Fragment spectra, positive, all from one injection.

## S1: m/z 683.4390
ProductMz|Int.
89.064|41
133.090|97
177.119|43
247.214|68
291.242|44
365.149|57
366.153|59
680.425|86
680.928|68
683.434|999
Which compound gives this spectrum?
Tentative composition C35H64NaO11+. A better scan would help confirm this. tR 416 s.

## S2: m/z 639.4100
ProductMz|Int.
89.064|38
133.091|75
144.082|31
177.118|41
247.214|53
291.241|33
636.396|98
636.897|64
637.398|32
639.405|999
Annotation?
Tentative composition C33H60NaO10+. A better scan would help confirm this. tR 418 s.

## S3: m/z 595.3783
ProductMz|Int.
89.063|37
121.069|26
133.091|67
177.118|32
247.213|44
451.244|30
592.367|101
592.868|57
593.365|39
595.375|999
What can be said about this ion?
Tentative composition C31H56NaO9+. A better scan would help confirm this. tR 420 s.

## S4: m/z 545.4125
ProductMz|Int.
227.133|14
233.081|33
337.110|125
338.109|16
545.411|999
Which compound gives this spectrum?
Tentative composition C32H58NaO5+. Another ion of the same compound would help confirm this. tR 465 s.

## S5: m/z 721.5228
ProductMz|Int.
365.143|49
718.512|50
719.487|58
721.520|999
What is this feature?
Tentative composition C40H74NaO9+. Another ion of the same compound would help confirm this. tR 479 s.

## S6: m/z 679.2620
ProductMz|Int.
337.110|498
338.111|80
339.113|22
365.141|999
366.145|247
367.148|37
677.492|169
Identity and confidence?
Candidate ion formulas, none certain: C33H43O15+, score 0.28. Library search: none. tR 483 s.

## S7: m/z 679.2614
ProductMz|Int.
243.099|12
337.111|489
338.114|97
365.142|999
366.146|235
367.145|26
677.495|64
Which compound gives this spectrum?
Candidate ion formulas, none certain: C33H43O15+, score 0.34. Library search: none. tR 489 s.

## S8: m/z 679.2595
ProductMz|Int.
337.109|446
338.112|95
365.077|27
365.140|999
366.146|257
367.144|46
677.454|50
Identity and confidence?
Candidate ion formulas, none certain: C33H43O15+, score 0.41. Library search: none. tR 518 s.

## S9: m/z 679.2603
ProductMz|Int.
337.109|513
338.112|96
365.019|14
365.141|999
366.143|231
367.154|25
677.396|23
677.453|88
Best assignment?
Candidate ion formulas, none certain: C33H43O15+, score 0.33. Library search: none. tR 520 s.

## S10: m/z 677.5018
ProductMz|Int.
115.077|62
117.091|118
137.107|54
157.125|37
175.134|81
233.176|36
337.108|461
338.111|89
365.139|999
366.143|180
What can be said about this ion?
Tentative composition C37H70N2NaO7+. A better scan would help confirm this. tR 538 s.

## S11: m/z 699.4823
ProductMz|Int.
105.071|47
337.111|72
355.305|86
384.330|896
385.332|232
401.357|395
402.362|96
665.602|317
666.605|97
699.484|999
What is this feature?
Tentatively the lipid PC 30:4 (C38H68NO8P, [M+H]+). The selected precursor is its M+1 isotope peak. (p = 0.61). tR 548 s.

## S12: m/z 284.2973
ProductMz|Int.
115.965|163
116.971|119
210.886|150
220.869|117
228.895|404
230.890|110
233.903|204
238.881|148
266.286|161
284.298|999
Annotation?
Tentative composition C18H38NO+. A better scan would help confirm this. Some main peaks are unassigned, so the spectrum may be mixed. tR 554 s.

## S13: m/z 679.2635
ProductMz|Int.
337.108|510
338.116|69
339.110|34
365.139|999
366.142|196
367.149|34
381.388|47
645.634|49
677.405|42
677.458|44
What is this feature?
Candidate ion formulas, none certain: C33H43O15+, score 0.29. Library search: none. tR 555 s.

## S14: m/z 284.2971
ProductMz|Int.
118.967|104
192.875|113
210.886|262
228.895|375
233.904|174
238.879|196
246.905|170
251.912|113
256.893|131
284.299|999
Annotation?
Reads as inorganic or metal-containing ion. (p = 0.80). tR 555 s.

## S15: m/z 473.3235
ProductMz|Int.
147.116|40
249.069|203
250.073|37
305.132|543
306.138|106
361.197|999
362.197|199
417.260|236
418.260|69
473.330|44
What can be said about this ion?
Tentative composition C29H46O3P+. A better scan would help confirm this. tR 556 s.

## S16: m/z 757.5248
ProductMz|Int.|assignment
117.090|26|C6H13O2+
157.104|12|
186.126|16|
233.176|14|
389.256|18|
447.298|16|
505.340|33|
563.375|14|
679.486|12|
757.525|999|C42H75N2NaO6P+ (precursor)
What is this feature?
Tentative composition C42H75N2NaO6P+. Another ion of the same compound would help confirm this. (p = 0.82). tR 561 s.

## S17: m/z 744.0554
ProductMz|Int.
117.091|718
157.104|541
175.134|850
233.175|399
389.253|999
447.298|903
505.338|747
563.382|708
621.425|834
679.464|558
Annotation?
No formula scored well. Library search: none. tR 564 s.

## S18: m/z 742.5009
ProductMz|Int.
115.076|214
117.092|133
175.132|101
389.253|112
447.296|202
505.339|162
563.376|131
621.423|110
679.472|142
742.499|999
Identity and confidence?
Candidate ion formulas, none certain: C40H73NO9P+, score 0.26. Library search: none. tR 569 s.

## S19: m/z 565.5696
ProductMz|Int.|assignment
281.296|146|C18H37N2+
282.281|897|C18H36NO+
283.286|288|
299.308|175|C18H39N2O+
300.314|92|
309.327|199|C20H41N2+
310.313|999|C20H40NO+
311.315|138|
327.339|230|C20H43N2O+
328.344|76|
Annotation?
Tentatively N-[2-(hexadecanoylamino)ethyl]octadecanamide, CCCCCCCCCCCCCCCCCC(=O)NCCNC(=O)CCCCCCCCCCCCCCC or a related isomer (C36H72N2O2, [M+H]+). A better scan would help confirm this. (p = 0.69). tR 578 s.
Structure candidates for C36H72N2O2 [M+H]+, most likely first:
- N-[2-(hexadecanoylamino)ethyl]octadecanamide, CCCCCCCCCCCCCCCCCC(=O)NCCNC(=O)CCCCCCCCCCCCCCC, p=0.69
- other, p=0.31

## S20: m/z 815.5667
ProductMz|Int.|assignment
157.120|16|
175.133|17|C9H19O3+
337.102|18|
447.296|18|
505.341|29|
564.381|17|
621.423|24|
679.463|22|
795.550|19|
815.565|999|
What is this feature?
Tentative composition C46H81NaO8P+. Another ion of the same compound would help confirm this. (p = 0.53). tR 585 s.

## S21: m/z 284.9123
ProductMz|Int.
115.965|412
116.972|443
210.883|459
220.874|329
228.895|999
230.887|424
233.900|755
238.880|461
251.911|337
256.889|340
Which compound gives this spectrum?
Reads as inorganic or metal-containing ion. (p = 0.80). tR 613 s.

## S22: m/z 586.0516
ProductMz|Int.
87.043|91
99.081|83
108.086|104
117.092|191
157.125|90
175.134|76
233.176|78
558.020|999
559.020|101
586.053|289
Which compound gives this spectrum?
Precursor loses C2H4 to 558.020. Small ions: 87.043 C4H7O2+. No formula scored well. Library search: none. tR 623 s.

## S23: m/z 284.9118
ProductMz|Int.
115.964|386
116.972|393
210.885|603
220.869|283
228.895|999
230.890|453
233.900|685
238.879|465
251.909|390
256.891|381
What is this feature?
Reads as inorganic or metal-containing ion. (p = 0.80). tR 644 s.

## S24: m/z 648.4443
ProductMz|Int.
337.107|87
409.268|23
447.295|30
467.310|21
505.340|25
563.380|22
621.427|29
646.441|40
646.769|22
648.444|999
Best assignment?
Precursor loses HCN to 621.427. No formula scored well. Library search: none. tR 654 s.

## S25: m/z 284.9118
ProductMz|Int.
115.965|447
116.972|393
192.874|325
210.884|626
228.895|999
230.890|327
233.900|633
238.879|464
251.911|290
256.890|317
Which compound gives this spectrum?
Reads as inorganic or metal-containing ion. (p = 0.80). tR 677 s.

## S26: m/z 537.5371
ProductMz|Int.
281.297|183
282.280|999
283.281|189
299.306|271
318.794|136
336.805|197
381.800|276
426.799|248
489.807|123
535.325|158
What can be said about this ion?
Tentatively N-[2-(hexadecanoylamino)ethyl]hexadecanamide, CCCCCCCCCCCCCCCC(=O)NCCNC(=O)CCCCCCCCCCCCCCC or a related isomer (C34H68N2O2, [M+H]+). Some main peaks are unassigned, so the spectrum may be mixed. tR 678 s.

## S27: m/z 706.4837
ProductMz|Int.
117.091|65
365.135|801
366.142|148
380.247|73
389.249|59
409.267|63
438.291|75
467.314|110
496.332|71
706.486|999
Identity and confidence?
Candidate ion formulas, none certain: C40H69NO7P+, score 0.16. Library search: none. tR 696 s.

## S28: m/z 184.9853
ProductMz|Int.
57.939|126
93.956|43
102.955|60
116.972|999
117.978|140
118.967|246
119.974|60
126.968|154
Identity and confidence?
Reads as inorganic or metal-containing ion. (p = 0.80). tR 697 s.

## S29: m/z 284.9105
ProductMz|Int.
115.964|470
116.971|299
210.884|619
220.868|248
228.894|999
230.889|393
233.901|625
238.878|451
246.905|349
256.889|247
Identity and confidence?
Reads as inorganic or metal-containing ion. (p = 0.80). tR 710 s.

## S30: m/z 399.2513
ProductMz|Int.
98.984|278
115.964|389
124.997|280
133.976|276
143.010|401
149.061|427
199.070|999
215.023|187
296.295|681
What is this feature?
Composition C18H40O7P+; not identified further. tR 719 s.

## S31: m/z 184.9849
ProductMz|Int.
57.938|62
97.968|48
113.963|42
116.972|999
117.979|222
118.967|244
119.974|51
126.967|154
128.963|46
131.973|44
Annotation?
Reads as inorganic or metal-containing ion. (p = 0.80). tR 734 s.

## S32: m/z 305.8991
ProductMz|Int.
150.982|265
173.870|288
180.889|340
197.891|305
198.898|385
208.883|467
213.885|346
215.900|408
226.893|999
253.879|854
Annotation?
Reads as inorganic or metal-containing ion. (p = 0.80). tR 743 s.

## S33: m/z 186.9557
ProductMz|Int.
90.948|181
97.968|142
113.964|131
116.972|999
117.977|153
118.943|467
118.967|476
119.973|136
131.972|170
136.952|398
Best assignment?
Reads as inorganic or metal-containing ion. (p = 0.80). tR 744 s.

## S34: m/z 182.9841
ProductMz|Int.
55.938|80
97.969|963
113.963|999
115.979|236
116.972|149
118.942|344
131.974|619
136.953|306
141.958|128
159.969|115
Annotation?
Reads as inorganic or metal-containing ion. (p = 0.80). tR 744 s.

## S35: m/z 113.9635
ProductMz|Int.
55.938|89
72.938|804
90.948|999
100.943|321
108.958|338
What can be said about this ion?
Reads as inorganic or metal-containing ion. (p = 0.80). tR 747 s.

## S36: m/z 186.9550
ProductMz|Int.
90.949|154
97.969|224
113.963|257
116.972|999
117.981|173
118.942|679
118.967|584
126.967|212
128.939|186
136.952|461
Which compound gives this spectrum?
Reads as inorganic or metal-containing ion. (p = 0.80). tR 752 s.

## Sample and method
Sample origin: Homo sapiens
Mass spectrometer: maXis
Preparation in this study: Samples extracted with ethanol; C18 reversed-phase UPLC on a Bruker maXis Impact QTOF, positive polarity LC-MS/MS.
Method: C18 RP-UPLC maXis Impact positive mode
Clinical group: healthy late preterm infant
Material: skin swab
